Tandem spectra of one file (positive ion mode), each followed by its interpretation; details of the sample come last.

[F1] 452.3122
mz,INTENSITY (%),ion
70.0660,2,C4H8N+
84.0815,3,C5H10N+
110.0718,8,C5H8N3+
112.0875,2,C5H10N3+
116.0711,2,C5H10NO2+
124.0397,2,C6H6NO2+
140.0710,2,C7H10NO2+
156.0771,13,C6H10N3O2+
208.0974,3,C11H14NO3+
406.3074,14,C23H40N3O3+ (loss of CH2O2)
408.3233,3,C23H42N3O3+ (loss of CO2)
434.2987,2,
435.2880,3,C24H39N2O5+ (loss of NH3)
452.3130,100,C24H42N3O5+ precursor
Call: C24H42N3O5+; most likely C24H41N3O5 as [M+H]+. No structure assigned. A better scan would help confirm this. Confidence 0.75. Elutes at 642 s.

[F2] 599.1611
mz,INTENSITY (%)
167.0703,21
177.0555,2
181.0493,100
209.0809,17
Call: Tentative composition C26H31O16+. Elutes at 644 s.

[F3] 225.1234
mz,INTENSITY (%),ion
111.0810,17,C7H11O+
119.0860,22,C9H11+
133.1016,16,C10H13+ (loss of CH4N2O3)
137.0964,17,C9H13O+ (loss of C2H4N2O2)
139.1121,14,C9H15O+ (loss of C2H2N2O2)
161.0965,41,
165.0913,19,C10H13O2+ (loss of CH4N2O)
175.0394,41,
179.0709,25,C10H11O3+ (loss of CH6N2)
179.1070,46,
189.0916,26,
207.0660,53,
207.1146,100,C11H15N2O2+ (loss of H2O)
207.1383,13,
Call: C11H17N2O3+; most likely C11H16N2O3 as [M+H]+. No structure assigned. A better scan would help confirm this. Confidence 0.91. Elutes at 648 s.

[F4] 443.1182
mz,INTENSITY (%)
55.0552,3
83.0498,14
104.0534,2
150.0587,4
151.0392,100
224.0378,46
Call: Low-mass fragments fit 83.0498 C5H7O+. Formula candidates: C24H19N4O3S+, score 0.13. Elutes at 651 s.

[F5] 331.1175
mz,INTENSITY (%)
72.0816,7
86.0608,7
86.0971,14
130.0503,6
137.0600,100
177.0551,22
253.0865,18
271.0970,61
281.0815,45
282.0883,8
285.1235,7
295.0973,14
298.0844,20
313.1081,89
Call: Precursor loses H2O to 313.1081, 2 H2O to 295.0973, C2H4O2 to 271.0970. Low-mass fragments fit 130.0503 C5H8NO3+, 86.0971 C5H12N+, 86.0608 C4H8NO+, 72.0816 C4H10N+. Formula candidates: C13H20ClN4O4+, score 0.09; C10H25N2O6P2+, score 0.08. Elutes at 652 s.

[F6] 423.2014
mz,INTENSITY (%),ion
85.0291,5,C4H5O2+
105.0704,4,
107.0497,6,C7H7O+
131.0494,6,C9H7O+
133.0652,4,
151.0756,4,
161.0600,10,C10H9O2+
163.0757,16,C10H11O2+
167.0705,100,C9H11O3+
181.0863,6,C10H13O3+
187.0759,4,
193.0864,22,C11H13O3+
201.0916,3,
233.1174,3,
Call: Tentatively 5,5'-Dimethoxysecoisolariciresinol, COc1cc(CC(CO)C(CO)Cc2cc(OC)c(O)c(OC)c2)cc(OC)c1O (C22H30O8, [M+H]+). Likely class: Dibenzylbutane lignans. Confidence 0.56. Elutes at 658 s.
Chance of each structure for C22H30O8 [M+H]+: 5,5'-Dimethoxysecoisolariciresinol, COc1cc(CC(CO)C(CO)Cc2cc(OC)c(O)c(OC)c2)cc(OC)c1O 0.56; COc1cc(CC(O)C(O)CC(O)CCc2cc(OC)c(O)c(OC)c2)ccc1O 0.04; not listed 0.40

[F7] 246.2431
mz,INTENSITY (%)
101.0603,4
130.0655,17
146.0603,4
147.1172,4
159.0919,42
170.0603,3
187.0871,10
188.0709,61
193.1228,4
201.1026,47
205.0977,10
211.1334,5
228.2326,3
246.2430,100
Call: Tentative composition C14H32NO2+. This spectrum alone may not be enough to confirm it. Much of the strong signal is not assigned to this ion. Elutes at 659 s.

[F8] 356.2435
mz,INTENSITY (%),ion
60.0817,20,C3H10N+
70.0660,18,C4H8N+
85.0291,39,C4H5O2+
86.0971,100,C5H12N+
93.0705,17,C7H9+
107.0861,15,C8H11+
116.0711,86,C5H10NO2+
132.1024,14,C6H14NO2+
135.1172,65,C10H15+
153.1278,46,C10H17O+
155.1183,15,
197.1292,14,
213.1605,16,
356.2449,67,C19H34NO5+ precursor
Call: C19H34NO5+; most likely C19H33NO5 as [M+H]+. No structure assigned. Confidence 0.78. Elutes at 660 s.

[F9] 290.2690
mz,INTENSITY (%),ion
56.0504,6,C3H6N+
72.0816,9,C4H10N+
86.0971,87,C5H12N+
104.0534,39,
116.0711,11,C5H10NO2+
132.1022,49,C6H14NO2+
146.0603,6,
160.0431,3,
174.0554,4,
228.2326,29,C14H30NO+ (loss of C2H6O2)
245.0930,3,
245.1290,12,
273.1276,4,
290.2694,100,C16H36NO3+ precursor
Call: C16H36NO3+; most likely C16H35NO3 as [M+H]+. No structure assigned. Confidence 0.83. Elutes at 664 s.

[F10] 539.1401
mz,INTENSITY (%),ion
137.0600,17,C8H9O2+
148.0609,2,
151.0393,100,C8H7O3+
179.0707,32,C10H11O3+
Call: Tentative composition C24H27O14+. Confidence 0.65. Elutes at 671 s.
Chance of each structure for C24H26O14 [M+H]+: Tarenninoside G, COc1cc(C(=O)OC2C(O)C(CO)OC(OC3OC=C(C(=O)O)C4CC=C(C(=O)O)C34)C2O)ccc1O 0.09; Tarenninoside C, COc1cc(C(=O)OCC2OC(OC3OC=C(C(=O)O)C4CC=C(C(=O)O)C34)C(O)C(O)C2O)ccc1O 0.09; not listed 0.82

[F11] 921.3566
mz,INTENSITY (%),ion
110.0717,74,C5H8N3+
120.0811,31,C8H10N+
148.0759,52,C9H10NO+
167.0930,18,
195.0881,43,
225.0984,15,
231.1494,100,C14H19N2O+
259.1445,17,C15H19N2O2+
282.1202,13,
333.1967,22,
361.1917,15,
378.2183,10,
498.1413,10,
516.1516,10,
Call: C42H53N10O12S+; most likely C42H52N10O12S as [M+H]+. No structure assigned. Confidence 0.73. Elutes at 676 s.

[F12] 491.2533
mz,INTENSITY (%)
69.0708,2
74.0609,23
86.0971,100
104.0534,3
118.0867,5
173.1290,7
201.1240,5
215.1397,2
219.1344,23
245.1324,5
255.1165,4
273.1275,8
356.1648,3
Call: Low-mass fragments fit 118.0867 C5H12NO2+, 86.0971 C5H12N+, 74.0609 C3H8NO+. Often a marker: 86.0971 (leucine or isoleucine immonium); isomers are possible. Elutes at 676 s.

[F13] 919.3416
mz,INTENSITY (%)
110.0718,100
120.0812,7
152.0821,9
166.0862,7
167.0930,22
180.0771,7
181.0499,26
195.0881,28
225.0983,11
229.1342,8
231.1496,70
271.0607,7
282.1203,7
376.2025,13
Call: Low-mass fragments fit 152.0821 C7H10N3O+, 120.0812 C8H10N+, 110.0718 C5H8N3+. Often a marker: 110.0718 (histidine immonium); isomers are possible. Elutes at 682 s.

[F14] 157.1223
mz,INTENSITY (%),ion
55.0552,24,C4H7+
67.0551,12,C5H7+ (loss of C4H10O2)
69.0707,100,C5H9+ (loss of C4H8O2)
79.0550,15,C6H7+ (loss of C3H10O2)
81.0706,38,C6H9+ (loss of C3H8O2)
83.0498,13,C5H7O+ (loss of C4H10O)
83.0862,12,C6H11+ (loss of C3H6O2)
93.0705,41,C7H9+ (loss of C2H8O2)
95.0861,31,C7H11+ (loss of C2H6O2)
97.0654,28,C6H9O+ (loss of C3H8O)
97.1017,38,C7H13+ (loss of C2H4O2)
111.1173,22,C8H15+ (loss of CH2O2)
121.1015,41,C9H13+ (loss of 2 H2O)
139.1120,42,C9H15O+ (loss of H2O)
Call: [M+H]+ of C9H16O2; a weak lead is Delta-nonalactone, CCCCC1CCCC(=O)O1 or something close to it. Likely class: Lactones. Confidence 0.50. Elutes at 683 s.
Chance of each structure for C9H16O2 [M+H]+: Delta-nonalactone, CCCCC1CCCC(=O)O1 0.14; -Nonanolactone, CCCCCC1CCC(=O)O1 0.14; 3-Methyl-4-octanolide, CCCCC1OC(=O)CC1C 0.05; 4-Hydroxynonenal, CCCCCC(O)C=CC=O 0.03; not listed 0.64

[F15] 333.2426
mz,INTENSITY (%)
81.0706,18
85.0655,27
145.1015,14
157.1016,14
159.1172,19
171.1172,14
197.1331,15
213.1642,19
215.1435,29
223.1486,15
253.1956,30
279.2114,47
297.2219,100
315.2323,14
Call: Precursor loses H2O to 315.2323, 2 H2O to 297.2219, 3 H2O to 279.2114. Low-mass fragments fit 171.1172 C13H15+, 159.1172 C12H15+, 157.1016 C12H13+, 145.1015 C11H13+, 85.0655 C5H9O+, 81.0706 C6H9+. Elutes at 684 s.

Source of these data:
Species: Mus musculus
Acquired on: Q-Exactive
Preparation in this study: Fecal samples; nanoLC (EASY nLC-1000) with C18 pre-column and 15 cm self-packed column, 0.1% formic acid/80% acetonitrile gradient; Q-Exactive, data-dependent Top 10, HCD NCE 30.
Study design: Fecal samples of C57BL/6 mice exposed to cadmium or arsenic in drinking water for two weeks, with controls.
Medium: drinking water
Strain: C57BL/6
Method: nanoLC Q-Exactive positive DDA
Material: feces
Time: 2 weeks exposure
Study: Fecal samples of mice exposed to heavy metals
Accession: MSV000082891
